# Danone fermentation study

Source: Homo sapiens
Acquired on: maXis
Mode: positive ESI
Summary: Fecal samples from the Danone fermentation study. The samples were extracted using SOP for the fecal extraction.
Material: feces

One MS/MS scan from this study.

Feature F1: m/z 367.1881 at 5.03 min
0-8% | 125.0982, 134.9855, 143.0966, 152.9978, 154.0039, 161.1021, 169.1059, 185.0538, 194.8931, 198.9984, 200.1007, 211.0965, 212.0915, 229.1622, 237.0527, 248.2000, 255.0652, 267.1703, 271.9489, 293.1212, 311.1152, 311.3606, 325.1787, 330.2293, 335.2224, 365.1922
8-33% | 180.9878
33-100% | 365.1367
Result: Tentative composition C16H32O7P+. A better scan would help confirm this. Some main peaks are unassigned, so the spectrum may be mixed.
